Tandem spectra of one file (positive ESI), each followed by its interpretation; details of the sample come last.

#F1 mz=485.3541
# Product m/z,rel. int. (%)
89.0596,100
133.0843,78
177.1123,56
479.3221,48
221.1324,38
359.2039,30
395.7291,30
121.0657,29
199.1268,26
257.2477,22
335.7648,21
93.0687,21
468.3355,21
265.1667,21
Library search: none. No confident formula. Small ions: 89.0596 C4H9O2+. Elutes at 6.4 min.

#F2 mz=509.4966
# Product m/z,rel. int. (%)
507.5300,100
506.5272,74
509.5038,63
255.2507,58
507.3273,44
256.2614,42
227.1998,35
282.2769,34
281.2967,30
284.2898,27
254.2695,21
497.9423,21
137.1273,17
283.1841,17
The ion at 255.2507 would be the monomer if this is a proton-bound dimer. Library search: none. No confident formula. Elutes at 9.7 min.

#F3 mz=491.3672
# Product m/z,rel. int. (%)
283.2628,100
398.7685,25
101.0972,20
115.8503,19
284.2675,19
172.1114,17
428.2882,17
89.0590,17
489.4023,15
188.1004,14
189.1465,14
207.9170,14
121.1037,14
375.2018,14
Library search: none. No confident formula. Small ions: 172.1114 C12H14N+, 89.0590 C4H9O2+. Elutes at 7.5 min.

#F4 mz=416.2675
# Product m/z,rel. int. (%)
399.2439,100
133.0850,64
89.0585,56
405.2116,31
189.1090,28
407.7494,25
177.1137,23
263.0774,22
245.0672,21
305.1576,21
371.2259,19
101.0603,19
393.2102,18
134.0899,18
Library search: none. No confident formula. Small ions: 101.0603 C5H9O2+, 89.0585 C4H9O2+. Elutes at 3.1 min.

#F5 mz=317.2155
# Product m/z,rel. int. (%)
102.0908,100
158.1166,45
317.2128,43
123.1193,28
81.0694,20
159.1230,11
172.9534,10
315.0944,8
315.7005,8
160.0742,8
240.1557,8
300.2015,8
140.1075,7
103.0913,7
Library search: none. No confident formula. Small ions: 81.0694 C6H9+. Elutes at 2.3 min.

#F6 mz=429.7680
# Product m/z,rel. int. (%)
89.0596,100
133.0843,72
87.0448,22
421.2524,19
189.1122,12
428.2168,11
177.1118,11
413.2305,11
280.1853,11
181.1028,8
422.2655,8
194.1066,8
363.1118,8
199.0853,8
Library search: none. No confident formula. Small ions: 89.0596 C4H9O2+, 87.0448 C4H7O2+. Elutes at 3.1 min.

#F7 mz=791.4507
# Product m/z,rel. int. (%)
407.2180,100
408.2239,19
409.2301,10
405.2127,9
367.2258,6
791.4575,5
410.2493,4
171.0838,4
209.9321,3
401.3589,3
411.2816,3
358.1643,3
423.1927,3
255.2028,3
Composition C48H64NaO8+; not identified further. This scan alone may not settle the call. Estimated probability 0.94. Elutes at 4.6 min.
Fragment ions: 407.2180 C24H32NaO4+

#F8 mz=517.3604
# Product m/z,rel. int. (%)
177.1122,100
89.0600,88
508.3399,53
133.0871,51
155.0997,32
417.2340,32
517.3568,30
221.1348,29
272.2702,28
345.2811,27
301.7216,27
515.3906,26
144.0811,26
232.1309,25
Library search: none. No confident formula. Small ions: 144.0811 C10H10N+, 89.0600 C4H9O2+. Elutes at 6.7 min.

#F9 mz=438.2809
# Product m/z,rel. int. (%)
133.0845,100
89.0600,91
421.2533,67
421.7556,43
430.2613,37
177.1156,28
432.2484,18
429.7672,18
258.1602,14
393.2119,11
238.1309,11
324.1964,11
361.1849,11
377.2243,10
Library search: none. Tentative formulas, best first: C19H40N3O8+ (54% of fragment height). Neutral losses: NH3 to 421.2533. Small ions: 89.0600 C4H9O2+. Elutes at 3.1 min.

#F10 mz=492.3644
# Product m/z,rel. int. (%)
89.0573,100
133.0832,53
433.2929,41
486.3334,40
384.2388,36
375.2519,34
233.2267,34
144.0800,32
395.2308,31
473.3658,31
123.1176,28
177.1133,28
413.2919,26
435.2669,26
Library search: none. No confident formula. Small ions: 144.0800 C10H10N+, 123.1176 C9H15+. Elutes at 6.7 min.

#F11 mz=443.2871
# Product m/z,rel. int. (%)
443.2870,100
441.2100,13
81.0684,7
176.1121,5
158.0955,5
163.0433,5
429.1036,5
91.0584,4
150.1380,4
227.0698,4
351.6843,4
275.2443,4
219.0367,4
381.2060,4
Best ion formula, uncertain: C24H40N2NaO4+. This ion alone may not settle the call. Elutes at 5.0 min.

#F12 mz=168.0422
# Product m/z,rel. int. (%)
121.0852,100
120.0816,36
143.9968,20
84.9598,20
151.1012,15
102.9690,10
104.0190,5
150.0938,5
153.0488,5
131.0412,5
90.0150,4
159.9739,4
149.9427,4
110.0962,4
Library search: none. No confident formula. Elutes at 0.7 min.

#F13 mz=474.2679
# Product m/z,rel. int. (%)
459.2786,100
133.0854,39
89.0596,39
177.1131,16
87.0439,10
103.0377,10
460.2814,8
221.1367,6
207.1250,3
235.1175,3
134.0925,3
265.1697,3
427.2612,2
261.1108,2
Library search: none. No confident formula. Small ions: 89.0596 C4H9O2+, 87.0439 C4H7O2+. Elutes at 2.7 min.

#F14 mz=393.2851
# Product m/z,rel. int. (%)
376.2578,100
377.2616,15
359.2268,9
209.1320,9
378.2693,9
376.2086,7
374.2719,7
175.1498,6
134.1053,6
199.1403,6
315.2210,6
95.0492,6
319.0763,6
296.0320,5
Best ion formula, uncertain: C21H37N4O3+. This scan alone may not settle the call. Estimated probability 0.71. Elutes at 5.0 min.
Fragment ions: 95.0492 C6H7O+; 209.1320 C16H17+ (C5H20N4O3 lost); 376.2578 C21H34N3O3+ (NH3 lost)

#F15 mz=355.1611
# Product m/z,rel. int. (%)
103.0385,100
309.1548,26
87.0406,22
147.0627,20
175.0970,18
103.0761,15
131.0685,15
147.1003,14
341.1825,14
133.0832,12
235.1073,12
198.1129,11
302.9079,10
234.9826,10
Best ion formula, uncertain: C14H27O10+. This scan alone may not settle the call. Estimated probability 0.82. Elutes at 2.4 min.
Fragment ions: 103.0385 C4H7O3+; 103.0761 C5H11O2+; 147.1003 C7H15O3+; 175.0970 C8H15O4+ (C6H12O6 lost); 309.1548 C13H25O8+ (CH2O2 lost)
Possible structures for C14H26O10 [M+H]+ (probability): O=C(O)OCCCOCCOCCOCCOCCCOC(=O)O, p=0.15; COCCOC(=O)OCCOC(C)COCCOC(=O)OCCO, p=0.06; CC(O)COC(=O)OCCOC(C)COCCOC(=O)OCCO, p=0.04; something else, p=0.75

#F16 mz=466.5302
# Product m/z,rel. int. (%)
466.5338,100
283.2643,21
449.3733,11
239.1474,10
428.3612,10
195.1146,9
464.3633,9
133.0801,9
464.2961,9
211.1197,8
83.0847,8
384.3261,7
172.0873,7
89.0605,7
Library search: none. No confident formula. Small ions: 89.0605 C4H9O2+, 83.0847 C6H11+. Elutes at 7.5 min.

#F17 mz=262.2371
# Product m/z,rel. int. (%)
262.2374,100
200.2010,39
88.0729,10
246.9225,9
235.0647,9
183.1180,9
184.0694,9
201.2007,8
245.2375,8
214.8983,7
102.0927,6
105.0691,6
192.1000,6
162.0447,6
Composition C14H32NO3+; not identified further. This scan alone may not settle the call. Elutes at 3.4 min.

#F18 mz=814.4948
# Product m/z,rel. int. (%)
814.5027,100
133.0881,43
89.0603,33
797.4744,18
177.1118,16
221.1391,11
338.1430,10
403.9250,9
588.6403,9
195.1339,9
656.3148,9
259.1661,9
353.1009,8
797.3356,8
Best ion formula, uncertain: C35H76NO19+. This scan alone may not settle the call. Elutes at 3.1 min.

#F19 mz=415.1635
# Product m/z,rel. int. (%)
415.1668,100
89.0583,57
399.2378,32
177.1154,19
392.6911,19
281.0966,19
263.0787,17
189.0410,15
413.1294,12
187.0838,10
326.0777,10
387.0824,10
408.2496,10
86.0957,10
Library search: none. No confident formula. Small ions: 86.0957 C5H12N+. Elutes at 3.1 min.

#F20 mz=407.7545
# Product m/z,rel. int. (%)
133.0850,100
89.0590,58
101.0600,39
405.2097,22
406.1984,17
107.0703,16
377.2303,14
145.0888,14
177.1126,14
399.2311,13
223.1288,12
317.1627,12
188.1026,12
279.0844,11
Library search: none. No confident formula. Small ions: 107.0703 C4H11O3+, 101.0600 C5H9O2+, 89.0590 C4H9O2+. Elutes at 3.1 min.

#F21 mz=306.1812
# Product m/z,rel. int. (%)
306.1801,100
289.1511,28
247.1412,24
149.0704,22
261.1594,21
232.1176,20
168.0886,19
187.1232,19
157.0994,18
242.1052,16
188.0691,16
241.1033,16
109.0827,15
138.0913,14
Ion C16H24N3O3+, likely [M+H]+ of C16H23N3O3; structure open. Elutes at 2.8 min.

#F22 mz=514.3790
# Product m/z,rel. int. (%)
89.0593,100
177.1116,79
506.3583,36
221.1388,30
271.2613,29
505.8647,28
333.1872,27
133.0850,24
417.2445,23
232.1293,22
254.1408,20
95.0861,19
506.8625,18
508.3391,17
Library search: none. No confident formula. Small ions: 95.0861 C7H11+, 89.0593 C4H9O2+. Elutes at 6.7 min.

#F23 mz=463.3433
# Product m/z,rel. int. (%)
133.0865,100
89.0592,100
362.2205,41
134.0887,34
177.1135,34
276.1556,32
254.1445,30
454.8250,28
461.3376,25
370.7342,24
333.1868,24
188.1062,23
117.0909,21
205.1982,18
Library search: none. No confident formula. Small ions: 133.0865 C6H13O3+, 89.0592 C4H9O2+. Elutes at 6.5 min.

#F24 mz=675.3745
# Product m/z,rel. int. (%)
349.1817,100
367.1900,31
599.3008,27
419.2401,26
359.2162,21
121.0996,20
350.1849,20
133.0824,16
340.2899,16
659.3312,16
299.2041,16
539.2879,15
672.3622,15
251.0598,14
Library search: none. No confident formula. Elutes at 5.7 min.

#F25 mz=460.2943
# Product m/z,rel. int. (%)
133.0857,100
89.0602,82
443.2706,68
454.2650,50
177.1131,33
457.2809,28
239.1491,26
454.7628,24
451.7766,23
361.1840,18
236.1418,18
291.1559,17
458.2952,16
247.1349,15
Best ion formula, uncertain: C20H46NO8S+. Elutes at 3.2 min.

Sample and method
Species: Homo sapiens
MS platform: maXis
Study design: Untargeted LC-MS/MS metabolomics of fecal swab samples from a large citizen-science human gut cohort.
Material: feces
Extract: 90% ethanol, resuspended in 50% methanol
Title: AmericanGut3K dataset
Tags: Fecal
MassIVE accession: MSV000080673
